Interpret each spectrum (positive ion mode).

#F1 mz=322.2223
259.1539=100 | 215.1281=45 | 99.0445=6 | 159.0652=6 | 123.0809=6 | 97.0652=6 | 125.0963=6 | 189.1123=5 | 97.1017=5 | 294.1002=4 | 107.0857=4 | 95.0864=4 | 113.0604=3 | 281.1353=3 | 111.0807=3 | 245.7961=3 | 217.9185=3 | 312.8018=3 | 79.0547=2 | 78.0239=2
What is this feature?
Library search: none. Candidate ion formulas, none certain: C15H32NO6+ (score 0.57, explains 64%). If right, neutral C15H28O6, [M+NH4]+. Assuming C15H32NO6+: fragment formulas: 259.1539 C13H23O5+, 189.1123 C9H17O4+, 159.0652 C7H11O4+, 125.0963 C8H13O+, 123.0809 C8H11O+, 99.0445 C5H7O2+, 97.1017 C7H13+, 97.0652 C6H9O+. Retention time: 5.8 min.

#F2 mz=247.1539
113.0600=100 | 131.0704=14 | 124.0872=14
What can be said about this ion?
Ion C12H23O5+, likely [M+H]+ of C12H22O5; structure open. (p = 0.80). Retention time: 5.9 min.
Assigned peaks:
  113.0600 = C6H9O2+
  131.0704 = C6H11O3+

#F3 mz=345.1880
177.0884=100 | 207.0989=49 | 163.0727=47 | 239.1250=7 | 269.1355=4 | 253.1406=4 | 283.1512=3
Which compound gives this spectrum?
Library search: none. No formula scored well. Retention time: 5.9 min.

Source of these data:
Source: Pseudo-nitzschia delicatissima
Mass spectrometer: Q Exactive
Study design: Non-targeted metabolomics of cell extracts from several Pseudo-nitzschia diatom species, compared with standards of domoic acid related compounds. The design compares species, with one extract per species.
Preparation in this study: Cells extracted with 20% MeOH; supernatants enriched and desalted by PPL solid phase extraction. Q Exactive, top5 DDA MS/MS, positive mode.
Sample metadata: extract: 20% methanol; material: cell extract; method: Q Exactive, positive mode, top5 DDA
Dataset: Pseudonitzschia Cell Extracts 191228
Tags: Pseudo-Nitzschia, Metabolomics, GNPS
